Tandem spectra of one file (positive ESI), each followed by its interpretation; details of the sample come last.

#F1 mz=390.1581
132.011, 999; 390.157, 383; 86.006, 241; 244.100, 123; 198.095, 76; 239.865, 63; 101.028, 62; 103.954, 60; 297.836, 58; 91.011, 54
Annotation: Losses from the precursor: C6H10O4 to 244.100. Tentative formulas, best first: C17H28NO7S+ (63% of fragment height). Observed at 2.8 min.

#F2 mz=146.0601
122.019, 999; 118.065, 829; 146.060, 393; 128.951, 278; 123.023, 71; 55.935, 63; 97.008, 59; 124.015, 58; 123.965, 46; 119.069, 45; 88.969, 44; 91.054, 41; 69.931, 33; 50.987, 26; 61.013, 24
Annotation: Best ion formula, uncertain: C9H8NO+. A better scan would help confirm this. Some main peaks are unassigned, so the spectrum may be mixed. Observed at 1.5 min.

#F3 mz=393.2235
128.107, 999 C7H14NO+; 273.181, 398 C13H25N2O4+; 86.096, 322 C5H12N+; 160.097, 73 C7H14NO3+; 283.040, 62; 85.920, 51
Annotation: C17H33N2O8+; most likely C17H32N2O8 as [M+H]+. No structure assigned. Class: Carboxylic acids and derivatives. Confidence 0.84. Observed at 2.7 min.

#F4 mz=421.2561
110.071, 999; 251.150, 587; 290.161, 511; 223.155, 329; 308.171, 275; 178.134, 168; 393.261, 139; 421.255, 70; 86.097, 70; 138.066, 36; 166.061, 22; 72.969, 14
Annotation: Losses from the precursor: CO to 393.261. Fragments with one fitting formula: 110.071 C5H8N3+, 86.097 C5H12N+. Often a marker: 110.071 (histidine immonium); isomers are possible. Tentative formulas, best first: C20H33N6O4+ (98% of fragment height). Observed at 2.3 min.

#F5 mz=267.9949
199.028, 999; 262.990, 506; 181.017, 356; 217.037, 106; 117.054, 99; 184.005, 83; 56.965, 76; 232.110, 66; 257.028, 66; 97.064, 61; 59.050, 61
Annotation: Likely metal adduct ion. Confidence 0.72. Observed at 2.2 min.

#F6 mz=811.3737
110.071, 999 C5H8N3+; 159.092, 349 C10H11N2+; 324.145, 263; 296.151, 170 C16H18N5O+; 165.077, 165 C7H9N4O+; 306.118, 83 C12H20NO8+; 169.076, 58 C11H9N2+; 141.994, 49; 437.169, 49; 130.065, 47 C9H8N+; 91.912, 46; 330.144, 42 C17H20N3O4+; 117.087, 41; 82.977, 37; 83.060, 36; 73.107, 35
Annotation: C37H51N10O11+; most likely C37H50N10O11 as [M+H]+. No structure assigned. Confidence 0.84. Observed at 3.1 min.

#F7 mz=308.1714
290.161, 999 C14H20N5O2+ (loss of H2O); 110.071, 342 C5H8N3+; 262.989, 315; 251.150, 102 C12H19N4O2+ (loss of C2H3NO); 121.040, 78 C6H5N2O+; 281.002, 78; 308.171, 73 C14H22N5O3+ (precursor); 199.027, 73; 287.303, 68; 79.901, 60; 227.188, 59; 111.054, 54; 56.079, 49
Annotation: C14H22N5O3+; most likely C14H21N5O3 as [M+H]+. No structure assigned. Class: Carboxylic acids and derivatives. A better scan would help confirm this. Confidence 0.89. Observed at 2.3 min.
Structure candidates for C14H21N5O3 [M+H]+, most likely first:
- CC(C)CC1NC(=O)CNC(=O)C(Cc2cnc[nH]2)NC1=O (in silico) 10%
- CC(C)CC1NC(=O)C(Cc2cnc[nH]2)NC(=O)CNC1=O (in silico) 8%
- something else 82%

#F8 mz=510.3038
110.071, 999 C5H8N3+; 223.155, 569 C11H19N4O+; 251.150, 550 C12H19N4O2+; 86.097, 213 C5H12N+; 178.134, 189 C10H16N3+; 510.302, 152 C23H40N7O6+ (precursor); 290.160, 133 C13H24NO6+; 308.171, 79 C14H22N5O3+; 138.066, 75 C6H8N3O+; 421.256, 64 C20H33N6O4+ (loss of C3H7NO2); 206.129, 32; 143.118, 23; 203.140, 22; 171.113, 20; 311.991, 19; 83.061, 19; 234.124, 17; 224.160, 16; 492.291, 16; 416.116, 15; 210.205, 15; 398.669, 14; 210.182, 14; 97.116, 13; 111.074, 12; 66.047, 12
Annotation: Tentatively CC(C)CC(NC(=O)CNC(=O)C(CC(C)C)NC(=O)C(N)Cc1cnc[nH]1)C(=O)NC(C)C(=O)O or a related isomer (C23H39N7O6, [M+H]+). Class: Polypeptides. Confidence 0.52. Observed at 2.3 min.
Structure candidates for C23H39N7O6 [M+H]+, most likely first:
- CC(C)CC(NC(=O)CNC(=O)C(CC(C)C)NC(=O)C(N)Cc1cnc[nH]1)C(=O)NC(C)C(=O)O 32%
- CCC(C)C(NC(=O)C(N)Cc1cnc[nH]1)C(=O)NCC(=O)NC(CC(C)C)C(=O)NC(C)C(=O)O (in silico) 3%
- something else 65%

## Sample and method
Source: Homo sapiens
Mass spectrometer: Q Exactive
Preparation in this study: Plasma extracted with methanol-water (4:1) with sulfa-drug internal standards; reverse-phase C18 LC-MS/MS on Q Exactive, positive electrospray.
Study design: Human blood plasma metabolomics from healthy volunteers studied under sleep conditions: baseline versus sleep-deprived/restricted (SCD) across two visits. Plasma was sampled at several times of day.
Sample metadata: time: Visit1; material: blood plasma; sampling clock time: 5:20; method: C18 positive mode Q Exactive; clinical group: sleep deprivation; extract: methanol-water (4:1)
Study: ONR Primary - Human-Plasma
